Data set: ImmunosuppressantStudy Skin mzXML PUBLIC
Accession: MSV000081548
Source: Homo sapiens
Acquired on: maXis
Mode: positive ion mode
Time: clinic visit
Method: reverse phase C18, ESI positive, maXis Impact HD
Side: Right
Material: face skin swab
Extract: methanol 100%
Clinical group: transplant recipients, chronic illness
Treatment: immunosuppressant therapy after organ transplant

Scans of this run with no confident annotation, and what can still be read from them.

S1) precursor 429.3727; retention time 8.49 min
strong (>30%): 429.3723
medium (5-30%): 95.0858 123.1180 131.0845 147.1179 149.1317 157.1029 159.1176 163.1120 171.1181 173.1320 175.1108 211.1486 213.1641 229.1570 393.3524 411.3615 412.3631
[M+H]+ of C29H48O2; a weak lead is CCC(CCC(C)C1CCC2C3C(=O)C=C4CC(O)CCC4(C)C3CCC12C)C(C)C or something close to it. Class: Steroids and steroid derivatives.
Possible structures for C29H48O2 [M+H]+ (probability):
CCC(CCC(C)C1CCC2C3C(=O)C=C4CC(O)CCC4(C)C3CCC12C)C(C)C, p=0.24
6alpha-hydroxystigmast-4-en-3-one, CCC(CCC(C)C1CCC2C3CC(O)C4=CC(=O)CCC4(C)C3CCC12C)C(C)C, p=0.10
CCC(CCC(C)C1CCC2C3C(C=O)=C4CC(O)CCC4(C)C3CCC12C)C(C)C, p=0.05
something else, p=0.61
Annotated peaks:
95.0858 C7H11+
147.1179 C11H15+
149.1317 C11H17+
159.1176 C12H15+
163.1120 C11H15O+
173.1320 C13H17+
175.1108 C12H15O+
211.1486 C16H19+
213.1641 C16H21+
393.3524 C29H45+ (loss of 2 H2O)
411.3615 C29H47O+ (loss of H2O)
429.3723 precursor

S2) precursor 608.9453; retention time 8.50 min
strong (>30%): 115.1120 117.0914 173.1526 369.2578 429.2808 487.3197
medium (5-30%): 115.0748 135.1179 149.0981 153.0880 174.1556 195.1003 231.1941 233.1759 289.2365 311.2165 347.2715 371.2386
Low-mass fragments fit 135.1179 C10H15+, 117.0914 C6H13O2+.

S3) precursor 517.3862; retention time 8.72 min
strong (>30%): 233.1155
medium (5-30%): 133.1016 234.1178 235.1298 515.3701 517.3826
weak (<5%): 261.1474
Ion C30H54NaO5+, likely [M+Na]+ of C30H54O5; structure open. A better scan would help confirm this.
Annotated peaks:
133.1016 C10H13+
233.1155 C12H18NaO3+
235.1298 C12H20NaO3+
517.3826 precursor

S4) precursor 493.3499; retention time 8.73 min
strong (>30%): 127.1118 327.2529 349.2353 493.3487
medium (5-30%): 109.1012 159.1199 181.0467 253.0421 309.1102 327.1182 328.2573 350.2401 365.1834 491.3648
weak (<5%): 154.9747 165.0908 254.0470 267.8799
Tentative composition C27H50NaO6+.
Annotated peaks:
109.1012 C8H13+
127.1118 C8H15O+
165.0908 C10H13O2+
181.0467 C7H10NaO4+
327.2529 C19H35O4+
349.2353 C19H34NaO4+
493.3487 precursor

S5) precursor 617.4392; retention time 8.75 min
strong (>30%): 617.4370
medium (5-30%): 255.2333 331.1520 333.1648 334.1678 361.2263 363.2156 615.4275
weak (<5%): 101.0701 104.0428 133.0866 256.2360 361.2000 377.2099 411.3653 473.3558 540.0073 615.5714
Low-mass fragments fit 133.0866 C6H13O3+, 101.0701 C4H9N2O+. Possible markers: 133.0866 (polyethylene glycol unit).

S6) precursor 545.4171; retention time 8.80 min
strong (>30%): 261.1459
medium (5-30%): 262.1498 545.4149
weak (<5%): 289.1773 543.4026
Tentative composition C32H58NaO5+.
Annotated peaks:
261.1459 C14H22NaO3+
289.1773 C16H26NaO3+
545.4149 precursor

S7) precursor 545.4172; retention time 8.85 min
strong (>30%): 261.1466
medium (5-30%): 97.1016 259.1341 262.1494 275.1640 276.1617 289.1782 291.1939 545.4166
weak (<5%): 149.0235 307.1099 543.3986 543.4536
Tentative composition C32H58NaO5+.
Annotated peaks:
97.1016 C7H13+
149.0235 C8H5O3+
261.1466 C14H22NaO3+
275.1640 C17H23O3+
545.4166 precursor

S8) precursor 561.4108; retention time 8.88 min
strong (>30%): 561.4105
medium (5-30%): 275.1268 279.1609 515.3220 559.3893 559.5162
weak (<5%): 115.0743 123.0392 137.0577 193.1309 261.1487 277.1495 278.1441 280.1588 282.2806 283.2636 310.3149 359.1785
Tentative composition C32H58NaO6+. Another ion of the same compound would help confirm this.

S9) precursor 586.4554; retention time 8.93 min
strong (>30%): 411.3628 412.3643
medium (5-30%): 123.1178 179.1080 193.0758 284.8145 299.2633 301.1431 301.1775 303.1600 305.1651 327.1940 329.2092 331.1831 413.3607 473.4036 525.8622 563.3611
Tentative composition C37H61O5+. What was isolated is the M+1 isotope of that ion.

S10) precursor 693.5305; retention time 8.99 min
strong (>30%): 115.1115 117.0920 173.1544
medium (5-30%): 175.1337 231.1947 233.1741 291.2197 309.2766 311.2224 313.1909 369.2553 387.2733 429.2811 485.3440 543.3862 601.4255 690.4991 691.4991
Low-mass fragments fit 173.1544 C10H21O2+, 117.0920 C6H13O2+.

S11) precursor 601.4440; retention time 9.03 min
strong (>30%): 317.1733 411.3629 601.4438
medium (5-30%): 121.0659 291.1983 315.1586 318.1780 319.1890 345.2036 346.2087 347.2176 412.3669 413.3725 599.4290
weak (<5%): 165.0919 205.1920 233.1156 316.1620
Tentative composition C37H61O6+. A better scan would help confirm this.
Annotated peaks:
121.0659 C8H9O+
165.0919 C10H13O2+
315.1586 C19H23O4+
317.1733 C19H25O4+
319.1890 C19H27O4+
411.3629 C29H47O+
601.4438 precursor

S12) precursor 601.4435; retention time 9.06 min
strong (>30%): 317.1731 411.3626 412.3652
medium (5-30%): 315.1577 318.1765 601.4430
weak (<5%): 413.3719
Tentative composition C37H61O6+. A better scan would help confirm this.
Annotated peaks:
315.1577 C19H23O4+
317.1731 C19H25O4+
411.3626 C29H47O+
601.4430 precursor

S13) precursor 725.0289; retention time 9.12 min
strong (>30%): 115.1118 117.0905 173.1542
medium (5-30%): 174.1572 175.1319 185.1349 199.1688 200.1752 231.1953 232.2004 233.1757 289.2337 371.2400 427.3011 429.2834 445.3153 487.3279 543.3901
Low-mass fragments fit 173.1542 C10H21O2+.

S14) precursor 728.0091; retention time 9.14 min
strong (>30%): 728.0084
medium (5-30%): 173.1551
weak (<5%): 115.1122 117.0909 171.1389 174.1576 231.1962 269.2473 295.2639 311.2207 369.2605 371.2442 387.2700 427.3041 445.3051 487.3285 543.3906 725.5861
Low-mass fragments fit 171.1389 C10H19O2+, 115.1122 C7H15O+.

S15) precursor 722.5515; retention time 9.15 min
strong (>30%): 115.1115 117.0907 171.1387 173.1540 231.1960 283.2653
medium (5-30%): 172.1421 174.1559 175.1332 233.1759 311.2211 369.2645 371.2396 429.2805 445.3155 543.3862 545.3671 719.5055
Formula candidates: C37H76N3O10+, score 0.15. Low-mass fragments fit 171.1387 C10H19O2+.

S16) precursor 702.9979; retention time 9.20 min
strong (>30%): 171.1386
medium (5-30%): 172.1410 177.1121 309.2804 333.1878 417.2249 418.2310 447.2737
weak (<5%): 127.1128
Formula candidates: C20H23BrF3O19+, score 1.00. The first would be C20H22BrF3O19 as [M+H]+. If C20H23BrF3O19+: fragment formulas: 177.1121 C8H17O4+, 171.1386 C10H19O2+, 127.1128 C8H15O+.

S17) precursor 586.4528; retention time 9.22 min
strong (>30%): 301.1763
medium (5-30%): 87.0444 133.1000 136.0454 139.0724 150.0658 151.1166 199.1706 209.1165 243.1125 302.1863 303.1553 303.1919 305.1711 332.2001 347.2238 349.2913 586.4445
Tentative composition C29H64NO10+. This spectrum alone may not be enough to confirm it. Much of the strong signal is not assigned to this ion.

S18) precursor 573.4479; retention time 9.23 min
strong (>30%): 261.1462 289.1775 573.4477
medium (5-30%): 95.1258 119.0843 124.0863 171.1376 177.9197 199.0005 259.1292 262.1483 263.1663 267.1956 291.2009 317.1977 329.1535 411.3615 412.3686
Tentative composition C36H61O5+. A better scan would help confirm this.

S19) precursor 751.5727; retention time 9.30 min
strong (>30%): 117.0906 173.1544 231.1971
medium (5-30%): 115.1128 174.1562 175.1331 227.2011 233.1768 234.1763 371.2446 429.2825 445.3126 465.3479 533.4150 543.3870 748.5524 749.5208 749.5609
Low-mass fragments fit 173.1544 C10H21O2+, 115.1128 C7H15O+.

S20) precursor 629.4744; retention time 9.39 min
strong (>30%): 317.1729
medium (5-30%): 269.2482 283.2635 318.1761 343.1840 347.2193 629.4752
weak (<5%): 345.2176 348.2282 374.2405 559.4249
Ion C37H66NaO6+, likely [M+Na]+ of C37H66O6; structure open. Another ion of the same compound would help confirm this.
Annotated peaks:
269.2482 C17H33O2+
283.2635 C18H35O2+
347.2193 C19H32NaO4+
629.4752 precursor

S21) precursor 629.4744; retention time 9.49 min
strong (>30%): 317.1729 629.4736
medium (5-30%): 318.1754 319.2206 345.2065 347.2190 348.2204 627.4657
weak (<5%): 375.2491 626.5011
Tentative composition C37H66NaO6+. Another ion of the same compound would help confirm this.
Annotated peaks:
345.2065 C21H29O4+
347.2190 C19H32NaO4+
375.2491 C21H36NaO4+
629.4736 precursor

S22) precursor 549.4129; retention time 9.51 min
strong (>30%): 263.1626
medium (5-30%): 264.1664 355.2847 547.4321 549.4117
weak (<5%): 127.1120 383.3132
Ion C31H58NaO6+, likely [M+Na]+ of C31H58O6; structure open. Class: Glycerolipids.
Annotated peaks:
127.1120 C8H15O+
355.2847 C21H39O4+
383.3132 C21H44NaO4+
549.4117 precursor

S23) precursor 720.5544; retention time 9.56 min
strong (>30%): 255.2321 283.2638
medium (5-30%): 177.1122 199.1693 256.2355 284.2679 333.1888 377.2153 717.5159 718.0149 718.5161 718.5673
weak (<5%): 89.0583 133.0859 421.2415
Tentative composition C39H79NO8P+.
Annotated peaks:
199.1693 C12H23O2+
255.2321 C16H31O2+
283.2638 C18H35O2+

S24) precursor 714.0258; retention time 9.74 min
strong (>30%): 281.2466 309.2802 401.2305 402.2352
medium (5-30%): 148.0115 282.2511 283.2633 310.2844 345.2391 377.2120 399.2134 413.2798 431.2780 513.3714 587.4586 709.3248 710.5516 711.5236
Not annotated.

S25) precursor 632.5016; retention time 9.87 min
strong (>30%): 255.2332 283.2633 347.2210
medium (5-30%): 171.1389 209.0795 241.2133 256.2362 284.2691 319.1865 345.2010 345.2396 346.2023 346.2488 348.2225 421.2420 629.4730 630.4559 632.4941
Low-mass fragments fit 171.1389 C10H19O2+.
